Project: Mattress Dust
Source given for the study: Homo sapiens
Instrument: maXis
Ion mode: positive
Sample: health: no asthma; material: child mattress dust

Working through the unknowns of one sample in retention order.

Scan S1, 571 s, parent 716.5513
[133.086,100.0] [177.112,56.6] [716.554,49.9](C36H78NO12+ precursor) [197.225,24.5](C14H29+) [221.138,20.5](C10H21O5+) [285.278,17.2](C18H37O2+) [699.521,17.0](C36H75O12+) [175.094,15.9] [503.300,15.2] [117.091,13.7](C6H13O2+) [700.537,10.9] [134.088,9.9] [329.297,9.2] [309.188,8.6] [127.149,8.5](C9H19+) [178.113,7.2] [131.068,6.7] [286.282,6.5] [179.125,6.5] [330.302,6.4](C19H40NO3+) [141.164,6.4](C10H21+) [265.162,5.9](C12H25O6+) [113.133,5.8](C8H17+) [241.249,5.7] [283.177,5.7](C12H27O7+) [223.151,5.7] [219.123,5.6](C10H19O5+) [89.059,5.5](C4H9O2+)
What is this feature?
Ion C36H78NO12+, likely [M+NH4]+ of C36H74O12; structure open. Class: Organooxygen compounds.
Chance of each structure for C36H74O12 [M+NH4]+: CCCCCCCCCCCCCCOCCOCCOCCOCCOCCOCCOCCOCCOCCOCCOCCO: 0.43 | none of these: 0.57

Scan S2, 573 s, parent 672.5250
[133.086,100.0] [177.111,66.6] [655.497,25.6](C34H71O11+) [672.526,25.1](C34H74NO11+ precursor) [285.278,24.4](C18H37O2+) [197.228,22.4](C14H29+) [329.302,13.5](C20H41O3+) [178.115,13.4] [241.248,12.5] [656.505,12.2] [221.137,12.0](C10H21O5+) [459.278,10.4](C20H43O11+) [265.163,8.3](C12H25O6+) [131.069,7.3](C6H11O3+) [117.091,7.2](C6H13O2+) [175.097,7.1](C8H15O4+) [155.179,6.0](C11H23+) [327.200,5.9](C14H31O8+) [371.224,5.8](C16H35O9+) [141.162,5.5] [134.090,5.4] [127.146,4.7](C9H19+) [286.281,4.6] [198.228,4.5] [415.255,4.4](C18H39O10+) [309.191,4.3](C14H29O7+) [111.119,4.3] [239.151,4.0](C10H23O6+)
Which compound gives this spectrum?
Tentatively CCCCCCCCCCCCCCOCCOCCOCCOCCOCCOCCOCCOCCOCCOCCO or a related isomer (C34H70O11, [M+NH4]+). Class: Organooxygen compounds.
Chance of each structure for C34H70O11 [M+NH4]+: CCCCCCCCCCCCCCOCCOCCOCCOCCOCCOCCOCCOCCOCCOCCO: 0.51 | none of these: 0.49

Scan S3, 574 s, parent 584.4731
[133.086,100.0] [177.111,76.2] [371.227,60.2](C16H35O9+) [372.230,25.4] [197.226,18.9](C14H29+) [221.136,18.5](C10H21O5+) [327.201,15.7](C14H31O8+) [134.090,11.8] [178.114,10.5] [567.452,8.8](C30H63O9+) [568.453,8.6] [222.142,7.7] [283.173,7.6](C12H27O7+) [131.069,7.2](C6H11O3+) [141.161,7.1] [584.473,6.6](C30H66NO9+ precursor) [353.216,6.1] [330.315,4.9] [155.177,4.6] [135.090,4.1] [328.208,4.1] [373.229,4.1] [198.229,4.0]
What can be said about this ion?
Tentative composition C30H66NO9+. Class: Organooxygen compounds.
Chance of each structure for C30H62O9 [M+NH4]+: CCCCCCCCCCCCCCOCCOCCOCCOCCOCCOCCOCCOCCO: 0.47 | none of these: 0.53

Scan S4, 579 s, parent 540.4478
[133.086,100.0] [177.111,63.6] [327.200,37.6](C14H31O8+) [523.419,20.1](C28H59O8+) [197.226,19.9](C14H29+) [283.174,12.9](C12H27O7+) [221.137,10.9] [524.422,10.7] [178.116,10.2] [239.146,8.3] [285.276,8.2](C18H37O2+) [134.088,7.2] [328.206,6.8] [329.300,6.6] [151.094,5.9] [241.250,5.5](C16H33O+) [195.123,5.1](C8H19O5+) [179.117,4.3] [284.181,3.9] [330.305,3.9] [113.133,3.9] [161.117,3.9] [155.179,3.7] [240.153,3.5] [127.147,3.4] [525.422,3.3] [265.167,3.3] [141.166,3.2]
Best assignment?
Ion C28H62NO8+, likely [M+NH4]+ of C28H58O8; structure open. Class: Organooxygen compounds. This scan alone may not settle the call.
Chance of each structure for C28H58O8 [M+NH4]+: CCCCCCCCCCCCCCOCCOCCOCCOCCOCCOCCOCCO: 0.36 | none of these: 0.64

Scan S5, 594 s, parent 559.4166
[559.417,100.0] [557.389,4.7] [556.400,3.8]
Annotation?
Tentative composition C29H60NaO8+. This scan alone may not settle the call.

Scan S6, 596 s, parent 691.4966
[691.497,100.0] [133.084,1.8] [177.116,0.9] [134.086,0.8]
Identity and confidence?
Tentative composition C35H72NaO11+. This ion alone may not settle the call.

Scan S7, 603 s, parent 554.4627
[133.086,100.0] [327.201,70.0](C14H31O8+) [177.112,55.7] [221.139,20.1] [283.174,14.0](C12H27O7+) [328.206,13.7] [134.089,13.0] [239.147,11.5](C10H23O6+) [537.439,10.9](C29H61O8+) [178.114,7.2] [211.242,7.1](C15H31+) [195.125,5.2] [212.244,5.0] [135.101,4.3](C6H15O3+) [538.436,4.3](C28H60NO8+) [309.188,3.4] [127.148,3.4] [151.094,3.3]
What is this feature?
Tentatively CCCCCCCCCCCCCCCOCCOCCOCCOCCOCCOCCOCCO or a related isomer (C29H60O8, [M+NH4]+). Class: Organooxygen compounds.
Chance of each structure for C29H60O8 [M+NH4]+: CCCCCCCCCCCCCCCOCCOCCOCCOCCOCCOCCOCCO: 0.54 | none of these: 0.46

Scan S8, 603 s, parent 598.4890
[133.086,100.0] [177.111,64.9] [371.226,34.2](C16H35O9+) [581.458,20.2](C31H65O9+) [598.492,13.5](C31H68NO9+ precursor) [221.138,12.4] [582.467,11.9] [327.197,9.5] [372.228,8.4] [178.116,7.9] [299.293,7.7](C19H39O2+) [134.088,7.6] [343.322,7.6] [283.175,7.0](C12H27O7+) [265.165,6.6](C12H25O6+) [117.091,5.0](C6H13O2+) [344.312,5.0] [212.244,4.8] [155.179,3.9] [211.241,3.9] [239.149,3.9] [127.145,3.7] [255.268,3.7] [175.099,3.7] [373.236,3.6] [113.135,3.5]
Identity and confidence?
Tentatively CCCCCCCCCCCCCCCOCCOCCOCCOCCOCCOCCOCCOCCO or a related isomer (C31H64O9, [M+NH4]+).
Chance of each structure for C31H64O9 [M+NH4]+: CCCCCCCCCCCCCCCOCCOCCOCCOCCOCCOCCOCCOCCO: 0.41 | none of these: 0.59

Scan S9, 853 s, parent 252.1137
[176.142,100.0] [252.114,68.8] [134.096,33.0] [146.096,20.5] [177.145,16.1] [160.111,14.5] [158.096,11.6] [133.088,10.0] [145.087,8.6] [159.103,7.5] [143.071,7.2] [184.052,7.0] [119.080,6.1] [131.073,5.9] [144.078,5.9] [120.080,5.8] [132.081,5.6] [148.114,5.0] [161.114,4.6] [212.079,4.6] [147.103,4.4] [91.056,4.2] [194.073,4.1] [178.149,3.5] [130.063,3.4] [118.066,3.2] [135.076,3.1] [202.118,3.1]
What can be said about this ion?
Tentative formulas, best first: C14H19ClNO+, score 0.19. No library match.

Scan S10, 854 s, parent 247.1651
[124.087,100.0](C6H10N3+) [148.086,38.0](C8H10N3+) [165.112,16.4](C8H13N4+) [107.060,9.2](C6H7N2+) [125.090,6.4] [189.112,4.8](C10H13N4+) [149.088,3.4] [166.114,1.7] [206.139,1.4] [108.063,1.3]
Annotation?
Tentative composition C12H19N6+.
